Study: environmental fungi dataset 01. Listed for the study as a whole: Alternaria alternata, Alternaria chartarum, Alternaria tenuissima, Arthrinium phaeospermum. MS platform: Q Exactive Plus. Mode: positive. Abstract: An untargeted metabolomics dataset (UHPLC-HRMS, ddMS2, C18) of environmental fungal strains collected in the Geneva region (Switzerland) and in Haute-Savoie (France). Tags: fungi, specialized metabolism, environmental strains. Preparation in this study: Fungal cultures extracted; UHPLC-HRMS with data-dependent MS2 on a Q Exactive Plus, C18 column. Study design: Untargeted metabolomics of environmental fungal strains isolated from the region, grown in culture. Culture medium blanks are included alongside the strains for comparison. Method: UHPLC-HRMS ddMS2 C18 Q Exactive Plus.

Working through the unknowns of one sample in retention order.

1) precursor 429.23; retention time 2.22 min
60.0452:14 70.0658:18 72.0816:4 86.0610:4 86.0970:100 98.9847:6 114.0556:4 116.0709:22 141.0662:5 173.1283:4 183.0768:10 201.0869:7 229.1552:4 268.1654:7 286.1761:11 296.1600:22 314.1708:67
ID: Small ions: 116.0709 C5H10NO2+, 86.0970 C5H12N+. Commonly read as 86.0970 (leucine or isoleucine immonium), though other structures fit.

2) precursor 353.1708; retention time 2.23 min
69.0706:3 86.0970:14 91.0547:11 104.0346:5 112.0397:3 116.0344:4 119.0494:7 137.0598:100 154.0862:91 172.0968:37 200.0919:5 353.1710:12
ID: Small ions: 172.0968 C8H14NO3+, 154.0862 C8H12NO2+, 104.0346 C3H6NO3+, 91.0547 C7H7+, 86.0970 C5H12N+.

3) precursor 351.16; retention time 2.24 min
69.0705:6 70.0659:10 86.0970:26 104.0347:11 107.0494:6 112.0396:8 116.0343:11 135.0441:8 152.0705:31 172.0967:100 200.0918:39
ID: Small ions: 172.0967 C8H14NO3+, 152.0705 C8H10NO2+, 116.0343 C4H6NO3+, 112.0396 C5H6NO2+, 107.0494 C7H7O+, 104.0347 C3H6NO3+, 86.0970 C5H12N+. Commonly read as 86.0970 (leucine or isoleucine immonium), though other structures fit.

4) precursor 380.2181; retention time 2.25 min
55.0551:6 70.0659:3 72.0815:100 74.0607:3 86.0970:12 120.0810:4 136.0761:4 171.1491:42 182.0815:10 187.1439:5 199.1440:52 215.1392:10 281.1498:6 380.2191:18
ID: Small ions: 171.1491 C9H19N2O+, 86.0970 C5H12N+.

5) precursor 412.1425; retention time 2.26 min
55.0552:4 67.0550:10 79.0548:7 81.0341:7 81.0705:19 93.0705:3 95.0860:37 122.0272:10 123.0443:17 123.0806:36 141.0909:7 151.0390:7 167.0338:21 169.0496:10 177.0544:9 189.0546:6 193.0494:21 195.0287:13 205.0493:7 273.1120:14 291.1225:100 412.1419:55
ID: Small ions: 151.0390 C8H7O3+, 141.0909 C8H13O2+, 123.0806 C8H11O+, 123.0443 C7H7O2+, 95.0860 C7H11+, 81.0705 C6H9+, 81.0341 C5H5O+, 79.0548 C6H7+.

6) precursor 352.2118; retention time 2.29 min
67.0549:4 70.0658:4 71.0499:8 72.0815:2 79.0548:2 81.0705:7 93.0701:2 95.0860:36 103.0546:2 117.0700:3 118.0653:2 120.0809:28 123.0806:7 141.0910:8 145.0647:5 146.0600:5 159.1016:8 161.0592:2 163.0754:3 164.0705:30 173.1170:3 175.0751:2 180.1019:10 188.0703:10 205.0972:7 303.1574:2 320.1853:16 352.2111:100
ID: Small ions: 159.1016 C8H15O3+, 146.0600 C9H8NO+, 145.0647 C10H9O+, 141.0910 C8H13O2+, 123.0806 C8H11O+, 120.0809 C8H10N+, 117.0700 C9H9+, 103.0546 C8H7+, 95.0860 C7H11+, 81.0705 C6H9+. Commonly read as 120.0809 (phenylalanine immonium), though other structures fit.

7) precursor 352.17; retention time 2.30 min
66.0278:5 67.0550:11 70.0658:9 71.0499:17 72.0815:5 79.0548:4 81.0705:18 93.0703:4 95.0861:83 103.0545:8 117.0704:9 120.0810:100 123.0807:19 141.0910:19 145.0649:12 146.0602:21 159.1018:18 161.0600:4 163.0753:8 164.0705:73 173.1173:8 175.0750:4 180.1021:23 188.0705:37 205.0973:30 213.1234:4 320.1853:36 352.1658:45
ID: Small ions: 173.1173 C9H17O3+, 159.1018 C8H15O3+, 141.0910 C8H13O2+, 123.0807 C8H11O+, 120.0810 C8H10N+, 117.0704 C9H9+, 103.0545 C8H7+, 95.0861 C7H11+, 81.0705 C6H9+. Commonly read as 120.0810 (phenylalanine immonium), though other structures fit.

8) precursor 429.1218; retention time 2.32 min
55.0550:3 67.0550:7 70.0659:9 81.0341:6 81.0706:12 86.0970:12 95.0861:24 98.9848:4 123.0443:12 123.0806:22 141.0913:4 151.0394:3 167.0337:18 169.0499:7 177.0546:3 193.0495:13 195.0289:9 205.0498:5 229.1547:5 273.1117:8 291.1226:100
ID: Small ions: 169.0499 C8H9O4+, 123.0806 C8H11O+, 123.0443 C7H7O2+, 95.0861 C7H11+, 86.0970 C5H12N+.
